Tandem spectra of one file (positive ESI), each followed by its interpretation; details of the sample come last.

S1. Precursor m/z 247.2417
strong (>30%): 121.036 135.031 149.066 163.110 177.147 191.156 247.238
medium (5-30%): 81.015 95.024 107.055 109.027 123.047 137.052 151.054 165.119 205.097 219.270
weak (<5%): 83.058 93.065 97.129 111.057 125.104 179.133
Ion formula C18H31+; adduct and structure open. A better scan would help confirm this. Some main peaks are unassigned, so the spectrum may be mixed. RT = 25.5 min

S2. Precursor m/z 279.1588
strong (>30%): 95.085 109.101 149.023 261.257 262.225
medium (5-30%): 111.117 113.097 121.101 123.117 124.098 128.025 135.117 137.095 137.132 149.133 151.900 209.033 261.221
Ion C16H23O4+, likely [M+H]+ of C16H22O4; structure open. Class: Benzene and substituted derivatives. (p = 0.80). RT = 26.2 min.
Assigned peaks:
95.085 C7H11+
109.101 C8H13+
111.117 C8H15+
113.097 C7H13O+
121.101 C9H13+
123.117 C9H15+
135.117 C10H15+
137.095 C9H13O+
137.132 C10H17+
149.023 C8H5O3+
149.133 C11H17+

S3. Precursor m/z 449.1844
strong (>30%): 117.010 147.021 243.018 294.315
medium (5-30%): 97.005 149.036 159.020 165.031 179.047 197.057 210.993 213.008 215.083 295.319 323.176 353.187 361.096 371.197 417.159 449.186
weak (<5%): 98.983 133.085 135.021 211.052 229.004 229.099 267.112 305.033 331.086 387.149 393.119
Tentative composition C20H35O7P2+. (p = 0.58). RT = 26.1 min.
Assigned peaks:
97.005 CH6O3P+
147.021 C5H8O3P+
149.036 C5H10O3P+
159.020 C6H8O3P+
165.031 C5H10O4P+
179.047 C6H12O4P+
210.993 C5H9O5P2+
211.052 C10H12O3P+
213.008 C5H11O5P2+
215.083 C10H16O3P+
243.018 C6H13O6P2+
323.176 C18H28O3P+
353.187 C19H30O4P+ (CH5O3P lost)
361.096 C15H23O6P2+ (C5H12O lost)
387.149 C18H29O5P2+ (C2H6O2 lost)
417.159 C19H31O6P2+ (CH4O lost)
449.186 precursor

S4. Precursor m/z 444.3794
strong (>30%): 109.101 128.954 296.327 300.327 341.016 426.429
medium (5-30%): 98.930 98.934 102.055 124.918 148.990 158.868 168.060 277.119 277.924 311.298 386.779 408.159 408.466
By mass alone: 109.101 C8H13+, 102.055 C4H8NO2+. RT = 27.8 min

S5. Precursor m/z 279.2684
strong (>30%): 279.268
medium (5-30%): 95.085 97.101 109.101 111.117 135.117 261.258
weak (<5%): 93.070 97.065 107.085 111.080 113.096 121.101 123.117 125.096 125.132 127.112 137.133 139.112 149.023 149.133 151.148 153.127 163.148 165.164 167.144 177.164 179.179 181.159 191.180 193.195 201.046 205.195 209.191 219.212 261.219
Tentatively the lipid FA 19:1 (C19H36O2, [M+H-H2O]+). (p = 0.52). RT = 27.2 min.
Assigned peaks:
93.070 C7H9+
95.085 C7H11+
97.065 C6H9O+
97.101 C7H13+
107.085 C8H11+
109.101 C8H13+
111.080 C7H11O+
111.117 C8H15+
121.101 C9H13+
123.117 C9H15+
125.096 C8H13O+
125.132 C9H17+
135.117 C10H15+
137.133 C10H17+
139.112 C9H15O+
149.133 C11H17+
151.148 C11H19+
163.148 C12H19+
165.164 C12H21+
177.164 C13H21+
179.179 C13H23+
191.180 C14H23+ (C5H12O lost)
205.195 C15H25+ (C4H10O lost)
261.258 C19H33+ (H2O lost)
279.268 precursor

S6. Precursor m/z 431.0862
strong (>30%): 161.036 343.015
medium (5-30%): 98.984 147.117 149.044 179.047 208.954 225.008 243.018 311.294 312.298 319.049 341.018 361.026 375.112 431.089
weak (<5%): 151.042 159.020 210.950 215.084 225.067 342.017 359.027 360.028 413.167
By mass alone: 149.044 C5H9O5+, 147.117 C11H15+. RT = 27.3 min

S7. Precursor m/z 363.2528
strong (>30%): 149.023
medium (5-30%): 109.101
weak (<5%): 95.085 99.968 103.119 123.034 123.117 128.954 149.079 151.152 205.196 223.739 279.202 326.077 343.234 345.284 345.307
[M+H]+ of C22H34O4; a weak lead is Diheptyl phthalate, CCCCCCCOC(=O)c1ccccc1C(=O)OCCCCCCC or something close to it. Class: Benzene and substituted derivatives. A better scan would help confirm this. (p = 0.62). RT = 27.2 min.
Assigned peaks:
109.101 C8H13+
123.117 C9H15+
149.023 C8H5O3+
Structure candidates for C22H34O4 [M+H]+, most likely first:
0.24 Diheptyl phthalate, CCCCCCCOC(=O)c1ccccc1C(=O)OCCCCCCC
0.05 Diisoheptyl phthalate, CC(C)CCCCOC(=O)c1ccccc1C(=O)OCCCCC(C)C
0.71 other

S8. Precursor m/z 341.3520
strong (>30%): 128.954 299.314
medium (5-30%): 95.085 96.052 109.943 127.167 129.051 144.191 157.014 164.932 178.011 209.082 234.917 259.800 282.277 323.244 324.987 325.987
By mass alone: 95.085 C7H11+. RT = 27.6 min

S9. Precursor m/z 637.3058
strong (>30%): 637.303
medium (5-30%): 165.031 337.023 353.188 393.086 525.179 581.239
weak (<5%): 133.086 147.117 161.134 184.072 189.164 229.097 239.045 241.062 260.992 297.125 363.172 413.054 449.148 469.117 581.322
By mass alone: 147.117 C11H15+, 133.086 C6H13O3+. RT = 27.5 min

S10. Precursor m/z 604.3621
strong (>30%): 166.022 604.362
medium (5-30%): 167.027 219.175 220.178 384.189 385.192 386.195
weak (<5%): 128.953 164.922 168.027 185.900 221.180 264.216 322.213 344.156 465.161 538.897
Tentative composition C34H49N3NaO5+. The selected precursor is its M+2 isotope peak. (p = 0.56). RT = 26.0 min

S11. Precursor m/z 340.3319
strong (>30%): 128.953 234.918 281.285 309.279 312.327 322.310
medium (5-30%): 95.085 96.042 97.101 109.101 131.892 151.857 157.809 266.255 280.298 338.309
By mass alone: 109.101 C8H13+, 97.101 C7H13+, 95.085 C7H11+. RT = 25.6 min

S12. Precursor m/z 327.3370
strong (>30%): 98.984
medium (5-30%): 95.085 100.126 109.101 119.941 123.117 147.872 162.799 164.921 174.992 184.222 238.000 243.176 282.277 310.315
By mass alone: 123.117 C9H15+, 109.101 C8H13+, 95.085 C7H11+. RT = 26.4 min

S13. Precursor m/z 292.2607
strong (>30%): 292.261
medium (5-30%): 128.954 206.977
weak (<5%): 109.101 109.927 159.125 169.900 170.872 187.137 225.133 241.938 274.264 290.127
Tentative composition C17H35NNaO+. This ion alone may not settle the call. RT = 27.7 min

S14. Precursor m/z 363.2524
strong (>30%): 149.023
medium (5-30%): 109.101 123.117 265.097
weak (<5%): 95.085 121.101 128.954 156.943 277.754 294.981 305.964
[M+H]+ of C22H34O4; a weak lead is Diheptyl phthalate, CCCCCCCOC(=O)c1ccccc1C(=O)OCCCCCCC or something close to it. (p = 0.53). RT = 26.2 min.
Assigned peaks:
95.085 C7H11+
109.101 C8H13+
121.101 C9H13+
123.117 C9H15+
149.023 C8H5O3+

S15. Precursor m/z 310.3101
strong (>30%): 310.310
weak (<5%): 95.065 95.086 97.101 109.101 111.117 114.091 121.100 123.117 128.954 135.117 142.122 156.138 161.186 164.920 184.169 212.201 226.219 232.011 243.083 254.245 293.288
Ion formula C20H40NO+; adduct and structure open. (p = 0.91). RT = 27.7 min.
Assigned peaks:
95.086 C7H11+
97.101 C7H13+
109.101 C8H13+
111.117 C8H15+
114.091 C6H12NO+
121.100 C9H13+
123.117 C9H15+
135.117 C10H15+
142.122 C8H16NO+
156.138 C9H18NO+
184.169 C11H22NO+
212.201 C13H26NO+ (C7H14 lost)
310.310 precursor
Structure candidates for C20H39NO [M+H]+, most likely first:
0.13 N-pentylpentadec-9-enamide, CCCCCC=CCCCCCCCC(=O)NCCCCC
0.87 other

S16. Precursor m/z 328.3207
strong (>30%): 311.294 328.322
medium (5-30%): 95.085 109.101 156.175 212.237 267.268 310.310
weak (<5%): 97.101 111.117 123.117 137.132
Likely NAE 18:0, CCCCCCCCCCCCCCCCCC(=O)NCCO or a close isomer (C20H41NO2, [M+H]+). Class: Organonitrogen compounds. (p = 0.70). RT = 27.9 min.
Assigned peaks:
95.085 C7H11+
97.101 C7H13+
109.101 C8H13+
123.117 C9H15+
156.175 C10H22N+
212.237 C14H30N+
267.268 C18H35O+ (C2H7NO lost)
310.310 C20H40NO+ (H2O lost)
311.294 C20H39O2+ (NH3 lost)
328.322 precursor
Structure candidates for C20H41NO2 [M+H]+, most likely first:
0.70 NAE 18:0, CCCCCCCCCCCCCCCCCC(=O)NCCO
0.30 other

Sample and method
Source: Homo sapiens
Mass spectrometer: LTQ Orbitrap Velos
Run details: treatment: MERS-CoV delta4b mutant infection; method: lipidomics, positive mode; time: 7 hours; material: Calu-3 2B4 cells
Project: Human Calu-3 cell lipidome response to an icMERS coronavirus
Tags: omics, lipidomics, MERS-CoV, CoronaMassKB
